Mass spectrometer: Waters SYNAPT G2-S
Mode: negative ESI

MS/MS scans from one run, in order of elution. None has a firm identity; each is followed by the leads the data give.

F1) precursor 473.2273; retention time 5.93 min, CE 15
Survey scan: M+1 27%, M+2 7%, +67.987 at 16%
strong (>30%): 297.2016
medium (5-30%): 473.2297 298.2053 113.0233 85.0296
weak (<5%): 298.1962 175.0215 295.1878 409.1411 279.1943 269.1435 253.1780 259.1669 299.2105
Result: Tentative formulas, best first: C25H33N2O7- (score 0.09, explains 86%).

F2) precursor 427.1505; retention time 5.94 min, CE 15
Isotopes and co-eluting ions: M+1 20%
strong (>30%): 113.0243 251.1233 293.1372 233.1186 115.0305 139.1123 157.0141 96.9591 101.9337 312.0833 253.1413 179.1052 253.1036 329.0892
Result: Unassigned.

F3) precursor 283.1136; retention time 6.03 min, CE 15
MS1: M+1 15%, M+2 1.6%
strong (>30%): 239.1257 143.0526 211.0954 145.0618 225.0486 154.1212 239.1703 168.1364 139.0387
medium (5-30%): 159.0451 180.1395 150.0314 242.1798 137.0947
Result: Precursor loses CO2 to 239.1257.

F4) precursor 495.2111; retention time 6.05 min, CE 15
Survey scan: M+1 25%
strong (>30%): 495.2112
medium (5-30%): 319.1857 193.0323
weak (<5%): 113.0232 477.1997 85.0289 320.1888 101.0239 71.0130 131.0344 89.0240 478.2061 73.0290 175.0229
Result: Precursor loses H2O to 477.1997.

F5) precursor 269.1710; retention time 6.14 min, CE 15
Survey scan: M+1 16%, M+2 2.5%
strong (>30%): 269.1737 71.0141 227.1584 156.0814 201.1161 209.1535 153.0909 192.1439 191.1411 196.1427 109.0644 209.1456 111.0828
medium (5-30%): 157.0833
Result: No confident match or formula.

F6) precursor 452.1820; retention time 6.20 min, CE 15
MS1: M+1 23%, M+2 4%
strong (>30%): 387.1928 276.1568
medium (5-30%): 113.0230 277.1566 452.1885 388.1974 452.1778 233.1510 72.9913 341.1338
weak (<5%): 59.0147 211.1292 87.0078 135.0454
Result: Ion formula probably C24H26N3O6-.

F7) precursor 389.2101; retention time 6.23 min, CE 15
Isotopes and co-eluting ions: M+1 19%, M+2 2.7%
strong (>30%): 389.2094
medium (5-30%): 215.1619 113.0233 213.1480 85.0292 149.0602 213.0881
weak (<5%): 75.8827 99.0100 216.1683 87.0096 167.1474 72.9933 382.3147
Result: No confident match or formula.

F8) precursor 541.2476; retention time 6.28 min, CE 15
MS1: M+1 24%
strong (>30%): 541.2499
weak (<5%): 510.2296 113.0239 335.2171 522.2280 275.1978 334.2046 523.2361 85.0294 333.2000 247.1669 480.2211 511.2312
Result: Tentative formulas, best first: C28H37N4O5S- (score 0.12, explains 100%). Precursor loses H2O to 523.2361.

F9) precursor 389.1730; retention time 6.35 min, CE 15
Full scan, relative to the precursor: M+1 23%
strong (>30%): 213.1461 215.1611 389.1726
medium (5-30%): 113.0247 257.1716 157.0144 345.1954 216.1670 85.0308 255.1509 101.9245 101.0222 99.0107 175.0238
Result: Not annotated.

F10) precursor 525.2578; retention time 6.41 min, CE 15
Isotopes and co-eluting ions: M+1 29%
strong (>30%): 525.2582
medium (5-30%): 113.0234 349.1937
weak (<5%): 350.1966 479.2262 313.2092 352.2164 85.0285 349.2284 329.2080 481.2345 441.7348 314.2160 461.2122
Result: Precursor loses C6H8O6 to 349.2284.

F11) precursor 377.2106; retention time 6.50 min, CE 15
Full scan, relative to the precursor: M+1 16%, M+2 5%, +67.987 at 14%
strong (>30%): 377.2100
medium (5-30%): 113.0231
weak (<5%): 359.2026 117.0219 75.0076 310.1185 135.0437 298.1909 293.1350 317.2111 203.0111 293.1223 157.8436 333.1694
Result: Precursor loses H2O to 359.2026.

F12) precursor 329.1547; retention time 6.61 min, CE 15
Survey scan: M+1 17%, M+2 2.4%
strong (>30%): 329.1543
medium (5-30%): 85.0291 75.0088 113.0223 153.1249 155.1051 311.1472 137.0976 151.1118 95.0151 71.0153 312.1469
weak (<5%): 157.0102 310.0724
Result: Precursor loses C6H8O6 to 153.1249.

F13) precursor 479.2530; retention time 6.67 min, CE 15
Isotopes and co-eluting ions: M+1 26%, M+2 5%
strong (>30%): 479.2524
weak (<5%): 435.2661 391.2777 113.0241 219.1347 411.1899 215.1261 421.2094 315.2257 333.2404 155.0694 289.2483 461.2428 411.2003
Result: Precursor loses H2O to 461.2428, CO2 to 435.2661, C5H8 to 411.1899.

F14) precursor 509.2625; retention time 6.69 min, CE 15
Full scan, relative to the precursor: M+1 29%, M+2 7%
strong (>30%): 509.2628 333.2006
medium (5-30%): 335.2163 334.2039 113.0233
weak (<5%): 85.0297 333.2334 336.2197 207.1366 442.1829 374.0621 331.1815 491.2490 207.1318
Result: Tentative formulas, best first: C24H37N4O8- (score 0.17, explains 82%).

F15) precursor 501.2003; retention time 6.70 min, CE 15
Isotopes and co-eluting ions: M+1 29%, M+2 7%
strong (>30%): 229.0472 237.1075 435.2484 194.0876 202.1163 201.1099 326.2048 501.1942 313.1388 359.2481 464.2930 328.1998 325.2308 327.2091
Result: Tentative formulas, best first: C27H34FN2O2S2- (score 0.36, explains 91%).

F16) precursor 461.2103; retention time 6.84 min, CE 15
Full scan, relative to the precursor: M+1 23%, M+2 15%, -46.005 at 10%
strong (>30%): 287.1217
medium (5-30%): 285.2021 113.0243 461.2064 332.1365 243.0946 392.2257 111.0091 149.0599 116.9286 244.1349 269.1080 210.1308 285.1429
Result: Tentative formulas, best first: C24H33N2O5S- (score 0.30, explains 83%).

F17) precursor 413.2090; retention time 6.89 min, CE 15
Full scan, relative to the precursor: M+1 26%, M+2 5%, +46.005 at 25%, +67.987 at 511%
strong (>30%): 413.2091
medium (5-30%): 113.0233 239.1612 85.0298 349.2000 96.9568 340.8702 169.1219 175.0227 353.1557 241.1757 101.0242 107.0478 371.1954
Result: No confident match or formula.

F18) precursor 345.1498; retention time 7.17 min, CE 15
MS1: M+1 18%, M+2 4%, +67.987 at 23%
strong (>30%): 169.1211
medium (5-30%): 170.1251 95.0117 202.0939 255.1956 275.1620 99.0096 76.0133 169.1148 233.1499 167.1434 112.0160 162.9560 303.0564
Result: No confident match or formula.

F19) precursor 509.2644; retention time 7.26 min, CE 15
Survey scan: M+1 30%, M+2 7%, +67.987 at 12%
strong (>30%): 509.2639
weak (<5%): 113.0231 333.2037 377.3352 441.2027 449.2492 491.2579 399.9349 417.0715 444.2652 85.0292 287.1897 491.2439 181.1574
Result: Precursor loses C5H8 to 441.2027.

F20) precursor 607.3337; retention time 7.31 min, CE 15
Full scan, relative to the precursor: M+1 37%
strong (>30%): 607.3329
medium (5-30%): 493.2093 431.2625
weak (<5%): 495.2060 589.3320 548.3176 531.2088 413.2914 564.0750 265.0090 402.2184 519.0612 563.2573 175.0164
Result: Tentative formulas, best first: C30H47N4O9- (score 0.11, explains 62%).

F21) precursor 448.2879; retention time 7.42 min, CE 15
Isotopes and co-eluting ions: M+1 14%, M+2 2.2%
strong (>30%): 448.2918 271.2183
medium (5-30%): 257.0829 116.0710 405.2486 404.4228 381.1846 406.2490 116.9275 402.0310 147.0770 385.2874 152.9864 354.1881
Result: Ion formula probably C26H40NO5-. What was isolated is the M+2 isotope of that ion.

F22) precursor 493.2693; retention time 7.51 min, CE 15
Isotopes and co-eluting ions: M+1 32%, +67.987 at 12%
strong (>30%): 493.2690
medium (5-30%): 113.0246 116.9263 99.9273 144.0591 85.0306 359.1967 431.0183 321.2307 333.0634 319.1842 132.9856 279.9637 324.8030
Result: Not annotated.

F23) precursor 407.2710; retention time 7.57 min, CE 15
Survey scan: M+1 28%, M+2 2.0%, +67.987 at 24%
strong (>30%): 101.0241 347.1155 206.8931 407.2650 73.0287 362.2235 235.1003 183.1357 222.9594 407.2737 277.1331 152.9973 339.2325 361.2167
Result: Ion formula probably C24H37O5-. What was isolated is the M+2 isotope of that ion.

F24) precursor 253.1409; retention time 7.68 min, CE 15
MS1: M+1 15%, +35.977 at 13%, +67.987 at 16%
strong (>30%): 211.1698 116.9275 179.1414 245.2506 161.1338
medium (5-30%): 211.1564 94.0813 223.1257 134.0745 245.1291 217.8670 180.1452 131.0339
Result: Precursor loses C2H2O3 to 179.1414.

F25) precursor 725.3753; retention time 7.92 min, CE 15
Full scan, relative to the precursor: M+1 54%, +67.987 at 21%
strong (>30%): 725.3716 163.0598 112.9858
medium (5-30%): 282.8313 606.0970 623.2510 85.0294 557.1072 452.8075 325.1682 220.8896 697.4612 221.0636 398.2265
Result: Not annotated.

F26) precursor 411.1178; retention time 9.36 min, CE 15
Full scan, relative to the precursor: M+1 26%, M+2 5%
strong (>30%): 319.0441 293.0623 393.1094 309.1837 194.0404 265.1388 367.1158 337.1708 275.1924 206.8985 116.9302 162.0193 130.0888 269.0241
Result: Tentative formulas, best first: C14H24N2O10P- (score 0.61, explains 53%). The first would be C14H25N2O10P as [M-H]-. If C14H24N2O10P-: assigned ions: 393.1094 C14H22N2O9P-, 269.0241 C11H10O6P-, 265.1388 C10H21N2O6-, 130.0888 C6H12NO2-. Precursor loses H2O to 393.1094.

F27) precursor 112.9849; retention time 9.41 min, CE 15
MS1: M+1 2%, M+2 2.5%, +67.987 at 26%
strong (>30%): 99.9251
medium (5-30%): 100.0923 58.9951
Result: Ion formula probably C2F3O2-. Much of the strong signal is not assigned to this ion.

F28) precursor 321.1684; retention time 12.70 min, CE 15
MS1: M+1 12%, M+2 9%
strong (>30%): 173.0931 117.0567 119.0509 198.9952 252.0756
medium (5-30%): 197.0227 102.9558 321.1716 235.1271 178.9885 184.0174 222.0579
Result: No annotation.
